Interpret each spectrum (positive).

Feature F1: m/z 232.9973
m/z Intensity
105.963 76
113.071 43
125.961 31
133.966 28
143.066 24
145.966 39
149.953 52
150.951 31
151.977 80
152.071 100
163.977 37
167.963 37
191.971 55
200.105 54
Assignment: Reads as inorganic or metal-containing ion. Estimated probability 0.80. RT 741 s.

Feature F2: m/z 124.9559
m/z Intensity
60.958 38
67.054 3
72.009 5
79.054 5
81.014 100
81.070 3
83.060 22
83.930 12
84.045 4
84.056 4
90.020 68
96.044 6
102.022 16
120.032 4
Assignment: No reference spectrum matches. No formula scored well. RT 742 s.

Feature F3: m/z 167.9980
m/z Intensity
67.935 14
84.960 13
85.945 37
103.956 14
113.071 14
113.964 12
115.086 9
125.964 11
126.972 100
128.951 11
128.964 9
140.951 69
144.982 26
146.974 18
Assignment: Reads as inorganic or metal-containing ion. Estimated probability 0.80. RT 744 s.

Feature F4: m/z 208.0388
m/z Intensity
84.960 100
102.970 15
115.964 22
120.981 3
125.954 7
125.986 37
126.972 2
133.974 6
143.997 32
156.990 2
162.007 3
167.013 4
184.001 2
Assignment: Probably not a sample metabolite as such: calcium adduct ion, CaC7H10N3O2+. Estimated probability 0.80. RT 740 s.

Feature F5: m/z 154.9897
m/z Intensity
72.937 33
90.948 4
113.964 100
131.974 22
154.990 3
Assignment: Reads as inorganic or metal-containing ion. Estimated probability 0.80. RT 741 s.

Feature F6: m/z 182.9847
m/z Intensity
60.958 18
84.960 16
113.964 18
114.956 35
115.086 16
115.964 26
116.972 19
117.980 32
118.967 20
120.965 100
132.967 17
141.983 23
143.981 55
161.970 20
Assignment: Reads as inorganic or metal-containing ion. Estimated probability 0.80. RT 744 s.

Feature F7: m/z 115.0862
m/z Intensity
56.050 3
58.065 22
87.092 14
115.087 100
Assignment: Tentatively 1,3-Dimethyl-2-imidazolidinone, CN1CCN(C)C1=O (C5H10N2O, [M+H]+). Estimated probability 0.68. RT 739 s.
Candidates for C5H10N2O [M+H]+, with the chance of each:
- 1,3-Dimethyl-2-imidazolidinone, CN1CCN(C)C1=O (0.68)
- 1-methylpiperazin-2-one, CN1CCNCC1=O (0.07)
- none of these (0.25)
Annotated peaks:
- 56.050 = C3H6N+ (loss of C2H5NO)
- 58.065 = C3H8N+ (loss of C2H3NO)
- 87.092 = C4H11N2+ (loss of CO)
- 115.087 = C5H11N2O+ precursor

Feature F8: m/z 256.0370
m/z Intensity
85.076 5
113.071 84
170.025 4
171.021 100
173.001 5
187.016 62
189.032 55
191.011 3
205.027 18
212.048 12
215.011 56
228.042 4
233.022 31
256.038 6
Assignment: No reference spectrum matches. No formula scored well. Mass differences fit CO2 to 212.048. By mass alone: 113.071 C5H9N2O+. RT 744 s.

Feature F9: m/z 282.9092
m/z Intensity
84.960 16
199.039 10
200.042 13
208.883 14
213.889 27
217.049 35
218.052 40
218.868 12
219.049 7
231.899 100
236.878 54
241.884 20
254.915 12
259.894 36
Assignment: Reads as inorganic or metal-containing ion. Estimated probability 0.80. RT 736 s.

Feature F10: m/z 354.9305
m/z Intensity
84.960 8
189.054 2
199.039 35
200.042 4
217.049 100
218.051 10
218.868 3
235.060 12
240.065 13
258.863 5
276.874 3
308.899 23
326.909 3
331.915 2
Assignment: Reads as inorganic or metal-containing ion. This scan alone may not settle the call. Estimated probability 0.78. RT 735 s.

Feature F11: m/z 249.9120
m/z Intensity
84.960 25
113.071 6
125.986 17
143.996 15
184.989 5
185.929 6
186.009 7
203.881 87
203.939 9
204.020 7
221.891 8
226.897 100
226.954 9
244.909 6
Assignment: Reads as inorganic or metal-containing ion. Estimated probability 0.80. RT 737 s.

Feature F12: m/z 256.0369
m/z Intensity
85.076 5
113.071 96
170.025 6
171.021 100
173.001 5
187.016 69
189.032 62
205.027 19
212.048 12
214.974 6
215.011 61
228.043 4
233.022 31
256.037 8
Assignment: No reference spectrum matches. No formula scored well. Mass differences fit CO2 to 212.048. By mass alone: 113.071 C5H9N2O+. RT 738 s.

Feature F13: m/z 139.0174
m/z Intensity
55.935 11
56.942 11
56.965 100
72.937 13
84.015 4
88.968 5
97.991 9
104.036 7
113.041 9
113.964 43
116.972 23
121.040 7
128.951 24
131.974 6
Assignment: Reads as inorganic or metal-containing ion. Estimated probability 0.80. RT 742 s.

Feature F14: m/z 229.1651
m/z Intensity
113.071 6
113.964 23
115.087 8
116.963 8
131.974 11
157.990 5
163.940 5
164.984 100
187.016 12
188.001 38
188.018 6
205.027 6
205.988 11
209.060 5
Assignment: The ion is C10H21N4O2+. This scan alone may not settle the call. Some main peaks are unassigned, so the spectrum may be mixed. RT 743 s.

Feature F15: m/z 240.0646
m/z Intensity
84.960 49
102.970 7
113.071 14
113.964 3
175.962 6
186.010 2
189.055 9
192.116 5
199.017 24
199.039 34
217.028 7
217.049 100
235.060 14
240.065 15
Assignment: Probably not a sample metabolite as such: calcium adduct ion, CaC8H14N3O3+. Estimated probability 0.84. RT 740 s.

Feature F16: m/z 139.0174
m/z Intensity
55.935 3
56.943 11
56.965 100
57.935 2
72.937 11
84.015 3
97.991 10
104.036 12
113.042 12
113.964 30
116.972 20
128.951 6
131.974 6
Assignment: Reads as inorganic or metal-containing ion. Estimated probability 0.80. RT 736 s.

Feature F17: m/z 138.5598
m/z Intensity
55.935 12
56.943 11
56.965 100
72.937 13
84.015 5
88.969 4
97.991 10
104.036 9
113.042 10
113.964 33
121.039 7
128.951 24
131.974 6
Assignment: Reads as inorganic or metal-containing ion. Estimated probability 0.80. RT 738 s.

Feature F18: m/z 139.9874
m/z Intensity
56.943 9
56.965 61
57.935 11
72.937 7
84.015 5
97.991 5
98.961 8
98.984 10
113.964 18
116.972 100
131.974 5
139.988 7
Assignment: Reads as inorganic or metal-containing ion. Estimated probability 0.80. RT 737 s.

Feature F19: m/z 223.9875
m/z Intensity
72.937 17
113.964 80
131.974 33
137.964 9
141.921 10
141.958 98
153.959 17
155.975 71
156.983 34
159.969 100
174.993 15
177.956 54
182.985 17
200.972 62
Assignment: Reads as inorganic or metal-containing ion. Estimated probability 0.80. RT 740 s.

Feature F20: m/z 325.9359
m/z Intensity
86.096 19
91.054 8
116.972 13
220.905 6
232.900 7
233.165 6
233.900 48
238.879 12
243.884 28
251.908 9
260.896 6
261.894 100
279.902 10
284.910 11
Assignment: Reads as inorganic or metal-containing ion. Estimated probability 0.80. RT 741 s.

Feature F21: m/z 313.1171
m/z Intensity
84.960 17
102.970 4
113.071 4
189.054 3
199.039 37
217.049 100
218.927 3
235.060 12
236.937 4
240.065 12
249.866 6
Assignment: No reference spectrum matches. Ranked ion formulas (unconfirmed): C17H17N2O4+ 0.77. Top candidate: [M+H]+ of C17H16N2O4. Assuming C17H17N2O4+: peaks explained: 240.065 C14H10NO3+, 217.049 C12H9O4+, 199.039 C12H7O3+, 113.071 C5H9N2O+. RT 738 s.

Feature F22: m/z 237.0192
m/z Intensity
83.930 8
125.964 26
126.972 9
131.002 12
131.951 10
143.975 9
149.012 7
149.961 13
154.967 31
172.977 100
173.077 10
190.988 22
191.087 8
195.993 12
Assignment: Reads as inorganic or metal-containing ion. Estimated probability 0.80. RT 736 s.

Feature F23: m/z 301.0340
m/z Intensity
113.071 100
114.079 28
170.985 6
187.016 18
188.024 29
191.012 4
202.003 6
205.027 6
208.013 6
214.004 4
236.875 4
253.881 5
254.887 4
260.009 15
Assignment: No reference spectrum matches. Ranked ion formulas (unconfirmed): C7H15N2O7P2+ 0.46. By mass alone: 113.071 C5H9N2O+. RT 743 s.

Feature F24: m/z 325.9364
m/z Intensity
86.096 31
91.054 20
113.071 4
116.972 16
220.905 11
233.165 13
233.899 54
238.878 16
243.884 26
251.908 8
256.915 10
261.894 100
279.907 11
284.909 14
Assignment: Reads as inorganic or metal-containing ion. Estimated probability 0.80. RT 735 s.

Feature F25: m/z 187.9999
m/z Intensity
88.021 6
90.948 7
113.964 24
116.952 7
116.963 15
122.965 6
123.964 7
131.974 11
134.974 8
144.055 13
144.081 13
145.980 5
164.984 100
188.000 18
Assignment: Reads as inorganic or metal-containing ion. Estimated probability 0.80. RT 744 s.

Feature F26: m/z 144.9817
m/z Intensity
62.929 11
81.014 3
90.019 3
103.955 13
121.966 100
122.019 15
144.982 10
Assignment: Reads as inorganic or metal-containing ion. Estimated probability 0.80. RT 738 s.

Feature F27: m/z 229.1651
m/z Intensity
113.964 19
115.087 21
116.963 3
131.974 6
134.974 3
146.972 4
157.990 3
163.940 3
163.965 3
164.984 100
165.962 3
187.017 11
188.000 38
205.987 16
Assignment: The ion is C10H21N4O2+. This scan alone may not settle the call. Some main peaks are unassigned, so the spectrum may be mixed. RT 737 s.

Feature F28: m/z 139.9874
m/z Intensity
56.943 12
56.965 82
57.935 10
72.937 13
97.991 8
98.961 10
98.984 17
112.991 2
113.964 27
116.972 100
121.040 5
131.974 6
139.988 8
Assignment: Reads as inorganic or metal-containing ion. Estimated probability 0.80. RT 743 s.

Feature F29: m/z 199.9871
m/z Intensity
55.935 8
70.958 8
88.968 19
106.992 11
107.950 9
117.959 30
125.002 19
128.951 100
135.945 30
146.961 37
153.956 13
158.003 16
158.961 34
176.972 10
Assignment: Reads as inorganic or metal-containing ion. Estimated probability 0.80. RT 741 s.

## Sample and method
Source: Ceratotherium simum
Instrument: Q Exactive
Study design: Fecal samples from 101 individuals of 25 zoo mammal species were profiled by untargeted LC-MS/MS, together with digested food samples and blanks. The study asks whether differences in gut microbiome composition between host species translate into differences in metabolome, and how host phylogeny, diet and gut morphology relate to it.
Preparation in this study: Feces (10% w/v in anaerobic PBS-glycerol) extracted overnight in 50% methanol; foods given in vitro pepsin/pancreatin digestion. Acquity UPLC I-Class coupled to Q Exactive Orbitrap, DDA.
Method: LC-MS/MS, Q Exactive, DDA
Material: feces
Extract: 50% methanol
Data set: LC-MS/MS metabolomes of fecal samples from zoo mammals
Tags: Feces
